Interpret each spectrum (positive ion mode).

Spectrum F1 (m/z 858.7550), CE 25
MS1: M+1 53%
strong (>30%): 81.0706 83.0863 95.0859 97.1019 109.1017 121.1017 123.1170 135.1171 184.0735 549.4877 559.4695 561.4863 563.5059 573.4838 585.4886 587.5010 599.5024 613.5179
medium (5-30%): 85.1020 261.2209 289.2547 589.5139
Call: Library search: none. Formula: undetermined. By mass alone: 135.1171 C10H15+, 123.1170 C9H15+, 121.1017 C9H13+, 109.1017 C8H13+, 97.1019 C7H13+, 95.0859 C7H11+, 85.1020 C6H13+, 83.0863 C6H11+, 81.0706 C6H9+. Eluted at 15.9 min.

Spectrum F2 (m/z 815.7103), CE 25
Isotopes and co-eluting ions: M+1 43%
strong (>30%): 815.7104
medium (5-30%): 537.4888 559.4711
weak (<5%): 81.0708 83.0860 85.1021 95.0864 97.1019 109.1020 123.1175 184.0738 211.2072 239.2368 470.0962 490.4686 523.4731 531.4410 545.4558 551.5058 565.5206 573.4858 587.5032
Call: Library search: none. Formula: undetermined. By mass alone: 123.1175 C9H15+, 109.1020 C8H13+, 97.1019 C7H13+, 95.0864 C7H11+, 85.1021 C6H13+, 83.0860 C6H11+, 81.0708 C6H9+. Eluted at 16.5 min.

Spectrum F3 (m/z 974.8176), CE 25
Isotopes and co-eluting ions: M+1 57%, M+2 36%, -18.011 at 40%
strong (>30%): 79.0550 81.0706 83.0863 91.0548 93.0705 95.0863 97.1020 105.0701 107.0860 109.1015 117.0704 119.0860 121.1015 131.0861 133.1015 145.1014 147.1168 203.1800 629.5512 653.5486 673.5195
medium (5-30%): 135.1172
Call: The ion is C63H108NO6+. Class: Glycerolipids. Confidence 0.99. Eluted at 16.2 min.
Assigned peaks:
- 79.0550 C6H7+
- 81.0706 C6H9+
- 83.0863 C6H11+
- 91.0548 C7H7+
- 93.0705 C7H9+
- 95.0863 C7H11+
- 97.1020 C7H13+
- 105.0701 C8H9+
- 107.0860 C8H11+
- 109.1015 C8H13+
- 117.0704 C9H9+
- 119.0860 C9H11+
- 121.1015 C9H13+
- 131.0861 C10H11+
- 133.1015 C10H13+
- 135.1172 C10H15+
- 145.1014 C11H13+
- 147.1168 C11H15+
- 203.1800 C15H23+

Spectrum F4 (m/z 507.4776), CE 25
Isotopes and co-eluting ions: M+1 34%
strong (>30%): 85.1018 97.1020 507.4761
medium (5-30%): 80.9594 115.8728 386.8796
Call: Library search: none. Ranked ion formulas (unconfirmed): C33H63O3+ (score 0.70, explains 54%). Under C33H63O3+: main product ions: 97.1020 C7H13+, 85.1018 C6H13+. Eluted at 16.4 min.

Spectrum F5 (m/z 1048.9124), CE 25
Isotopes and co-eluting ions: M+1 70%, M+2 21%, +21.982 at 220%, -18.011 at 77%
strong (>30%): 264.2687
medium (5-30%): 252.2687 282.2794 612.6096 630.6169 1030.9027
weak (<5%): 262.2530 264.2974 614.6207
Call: Ion formula probably C64H122NO9+. Eluted at 15.9 min.

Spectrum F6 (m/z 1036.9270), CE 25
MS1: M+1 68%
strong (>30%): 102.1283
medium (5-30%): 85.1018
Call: Ion formula probably C67H122NO6+. Class: Glycerolipids. Confidence 0.72. Eluted at 16.5 min.
Assigned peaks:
- 85.1018 C6H13+

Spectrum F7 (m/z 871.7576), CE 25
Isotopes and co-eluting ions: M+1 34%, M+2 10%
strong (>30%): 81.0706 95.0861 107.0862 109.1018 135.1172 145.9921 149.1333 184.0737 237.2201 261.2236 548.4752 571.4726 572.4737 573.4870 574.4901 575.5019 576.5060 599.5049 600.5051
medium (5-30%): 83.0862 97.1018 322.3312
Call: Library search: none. Formula: undetermined. By mass alone: 149.1333 C11H17+, 135.1172 C10H15+, 109.1018 C8H13+, 107.0862 C8H11+, 97.1018 C7H13+, 95.0861 C7H11+, 83.0862 C6H11+, 81.0706 C6H9+. Eluted at 15.7 min.

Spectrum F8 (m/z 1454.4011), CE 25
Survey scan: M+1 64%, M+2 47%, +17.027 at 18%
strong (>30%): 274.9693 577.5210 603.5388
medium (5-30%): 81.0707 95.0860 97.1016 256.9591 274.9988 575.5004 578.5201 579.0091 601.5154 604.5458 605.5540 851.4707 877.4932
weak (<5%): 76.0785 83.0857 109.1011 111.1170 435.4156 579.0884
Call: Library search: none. Formula: undetermined. By mass alone: 97.1016 C7H13+, 95.0860 C7H11+, 81.0707 C6H9+. Eluted at 16.2 min.

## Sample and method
Organism or sample type: Homo sapiens
Instrument: Thermo Q Exactive Orbitrap
This injection: genotype: STBD1 knockdown (shSTBD1); extract: methanol-chloroform lipid extraction; method: positive ion mode; strain: RCC4; medium: DMEM with 10% fetal bovine serum; material: renal cancer cells
Study: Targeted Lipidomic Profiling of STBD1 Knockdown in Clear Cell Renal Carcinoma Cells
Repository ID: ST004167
